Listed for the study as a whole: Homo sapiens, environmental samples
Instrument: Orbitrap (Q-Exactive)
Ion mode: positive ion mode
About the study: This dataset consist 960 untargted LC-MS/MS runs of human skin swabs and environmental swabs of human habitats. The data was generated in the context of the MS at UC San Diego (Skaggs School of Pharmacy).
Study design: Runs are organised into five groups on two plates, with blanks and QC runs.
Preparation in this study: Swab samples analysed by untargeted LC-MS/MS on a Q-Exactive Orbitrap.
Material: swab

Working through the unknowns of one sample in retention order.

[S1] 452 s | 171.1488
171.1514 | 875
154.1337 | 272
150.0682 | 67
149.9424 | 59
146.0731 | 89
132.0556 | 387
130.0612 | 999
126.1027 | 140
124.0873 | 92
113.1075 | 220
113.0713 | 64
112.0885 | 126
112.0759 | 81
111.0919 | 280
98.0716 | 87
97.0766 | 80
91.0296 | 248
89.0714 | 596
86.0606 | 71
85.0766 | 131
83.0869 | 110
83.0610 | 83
By mass alone: 126.1027 C6H12N3+, 113.1075 C6H13N2+, 113.0713 C5H9N2O+, 112.0759 C6H10NO+, 111.0919 C6H11N2+, 98.0716 C4H8N3+, 97.0766 C5H9N2+, 89.0714 C3H9N2O+, 86.0606 C4H8NO+, 85.0766 C4H9N2+, 83.0610 C4H7N2+.

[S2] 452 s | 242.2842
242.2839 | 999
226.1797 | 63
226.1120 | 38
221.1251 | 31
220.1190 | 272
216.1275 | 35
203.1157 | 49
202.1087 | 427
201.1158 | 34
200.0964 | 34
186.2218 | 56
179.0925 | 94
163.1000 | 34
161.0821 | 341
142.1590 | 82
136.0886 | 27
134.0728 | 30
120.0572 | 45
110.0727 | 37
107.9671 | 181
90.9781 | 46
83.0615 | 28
Best ion formula, uncertain: C16H36N+. Some main peaks are unassigned, so the spectrum may be mixed.

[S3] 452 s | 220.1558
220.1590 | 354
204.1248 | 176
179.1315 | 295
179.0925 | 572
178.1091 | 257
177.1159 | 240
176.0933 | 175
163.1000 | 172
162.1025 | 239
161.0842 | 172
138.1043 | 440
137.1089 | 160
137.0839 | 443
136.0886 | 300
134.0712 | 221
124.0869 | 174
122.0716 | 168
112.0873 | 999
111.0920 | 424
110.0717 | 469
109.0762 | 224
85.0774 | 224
Best ion formula, uncertain: C11H18N5+.

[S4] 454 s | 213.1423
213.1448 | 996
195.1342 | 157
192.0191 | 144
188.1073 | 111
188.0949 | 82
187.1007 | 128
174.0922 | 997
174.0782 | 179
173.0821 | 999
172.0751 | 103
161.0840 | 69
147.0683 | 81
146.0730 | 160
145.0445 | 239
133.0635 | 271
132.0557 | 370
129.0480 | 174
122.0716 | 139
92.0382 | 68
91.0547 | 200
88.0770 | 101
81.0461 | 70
No confident match or formula.

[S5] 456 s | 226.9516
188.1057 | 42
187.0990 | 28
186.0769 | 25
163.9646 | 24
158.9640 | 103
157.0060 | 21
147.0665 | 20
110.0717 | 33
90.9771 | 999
Likely salt cluster ion: C3HO4F3Na3+.

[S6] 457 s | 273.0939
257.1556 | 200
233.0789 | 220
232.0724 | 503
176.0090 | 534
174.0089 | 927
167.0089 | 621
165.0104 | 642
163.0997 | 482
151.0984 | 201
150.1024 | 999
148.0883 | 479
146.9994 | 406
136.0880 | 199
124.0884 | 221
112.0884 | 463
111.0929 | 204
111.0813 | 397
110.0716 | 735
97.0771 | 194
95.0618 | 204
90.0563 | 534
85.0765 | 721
By mass alone: 150.1024 C8H12N3+, 111.0813 C7H11O+.

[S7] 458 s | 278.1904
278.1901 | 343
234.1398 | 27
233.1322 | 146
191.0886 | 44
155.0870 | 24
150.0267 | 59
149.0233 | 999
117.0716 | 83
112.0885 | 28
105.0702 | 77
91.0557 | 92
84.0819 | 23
Composition C20H24N+; not identified further. Some main peaks are unassigned, so the spectrum may be mixed.

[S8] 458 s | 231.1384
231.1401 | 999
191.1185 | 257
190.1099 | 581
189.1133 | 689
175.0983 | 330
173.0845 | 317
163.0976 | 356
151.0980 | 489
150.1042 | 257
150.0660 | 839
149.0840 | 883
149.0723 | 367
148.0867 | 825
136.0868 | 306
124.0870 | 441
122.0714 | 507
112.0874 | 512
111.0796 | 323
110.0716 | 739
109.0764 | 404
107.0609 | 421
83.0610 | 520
By mass alone: 124.0870 C6H10N3+, 112.0874 C5H10N3+, 110.0716 C5H8N3+, 109.0764 C6H9N2+, 83.0610 C4H7N2+. Often a marker: 110.0716 (histidine immonium); isomers are possible.

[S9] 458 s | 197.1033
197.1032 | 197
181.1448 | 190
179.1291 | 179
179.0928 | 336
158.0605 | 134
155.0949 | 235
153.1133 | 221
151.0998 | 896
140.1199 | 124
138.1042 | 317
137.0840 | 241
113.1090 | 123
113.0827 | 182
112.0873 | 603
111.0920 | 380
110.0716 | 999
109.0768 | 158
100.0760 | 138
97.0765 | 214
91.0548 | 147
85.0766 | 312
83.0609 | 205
Likely formula C8H12N4O2 ([M+H]+, ion C8H13N4O2+).
Assigned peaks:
197.1032 = precursor
179.0928 = C8H11N4O+ (H2O lost)
153.1133 = C7H13N4+ (CO2 lost)
113.0827 = C4H9N4+ (C4H4O2 lost)
112.0873 = C5H10N3+ (C3H3NO2 lost)
111.0920 = C6H11N2+ (C2H2N2O2 lost)
110.0716 = C5H8N3+ (C3H5NO2 lost)
109.0768 = C6H9N2+ (C2H4N2O2 lost)
100.0760 = C5H10NO+ (C3H3N3O lost)
97.0765 = C5H9N2+
85.0766 = C4H9N2+
83.0609 = C4H7N2+
Candidates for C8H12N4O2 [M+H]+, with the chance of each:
2-acetamido-3-(1H-imidazol-5-yl)propanamide, CC(=O)NC(Cc1cnc[nH]1)C(N)=O: 0.09
N-acetyl-2-amino-3-(1H-imidazol-5-yl)propanamide, CC(=O)NC(=O)C(N)Cc1cnc[nH]1: 0.06
CC(=N)NC(Cc1cnc[nH]1)C(=O)O (in silico): 0.03
other: 0.82

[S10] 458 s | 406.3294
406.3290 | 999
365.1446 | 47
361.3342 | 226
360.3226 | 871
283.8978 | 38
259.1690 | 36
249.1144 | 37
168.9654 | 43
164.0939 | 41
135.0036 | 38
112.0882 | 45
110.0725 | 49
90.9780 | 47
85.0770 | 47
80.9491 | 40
Best ion formula, uncertain: C23H45NNaO3+. A better scan would help confirm this.

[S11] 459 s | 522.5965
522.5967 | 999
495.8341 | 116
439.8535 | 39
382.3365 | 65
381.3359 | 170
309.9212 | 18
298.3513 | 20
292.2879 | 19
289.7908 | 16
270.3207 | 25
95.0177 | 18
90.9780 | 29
Reads as inorganic or metal-containing ion. A better scan would help confirm this.

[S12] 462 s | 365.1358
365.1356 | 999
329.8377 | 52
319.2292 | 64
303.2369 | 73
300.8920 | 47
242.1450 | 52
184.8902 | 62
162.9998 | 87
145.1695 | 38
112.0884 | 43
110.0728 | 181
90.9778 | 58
Best ion formula, uncertain: C20H22NaO5+. A better scan would help confirm this.

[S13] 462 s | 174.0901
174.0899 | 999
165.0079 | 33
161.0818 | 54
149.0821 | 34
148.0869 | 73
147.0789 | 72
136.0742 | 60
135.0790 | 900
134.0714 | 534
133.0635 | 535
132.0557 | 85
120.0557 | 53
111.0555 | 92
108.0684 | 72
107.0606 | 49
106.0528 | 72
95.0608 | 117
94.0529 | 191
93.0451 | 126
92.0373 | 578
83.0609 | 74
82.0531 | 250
By mass alone: 134.0714 C7H8N3+, 132.0557 C7H6N3+, 120.0557 C6H6N3+, 107.0606 C6H7N2+.

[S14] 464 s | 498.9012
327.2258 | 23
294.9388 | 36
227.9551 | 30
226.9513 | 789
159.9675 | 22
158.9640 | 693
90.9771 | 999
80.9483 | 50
Likely salt cluster ion: C7H3O10F6Na6+.

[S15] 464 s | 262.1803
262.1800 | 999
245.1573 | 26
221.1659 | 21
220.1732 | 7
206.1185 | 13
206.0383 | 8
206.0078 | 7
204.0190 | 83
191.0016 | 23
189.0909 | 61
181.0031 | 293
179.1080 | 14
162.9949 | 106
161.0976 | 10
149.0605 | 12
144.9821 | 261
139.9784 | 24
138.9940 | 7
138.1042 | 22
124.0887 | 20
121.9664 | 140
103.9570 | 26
Best ion formula, uncertain: C16H24NO2+. A better scan would help confirm this.
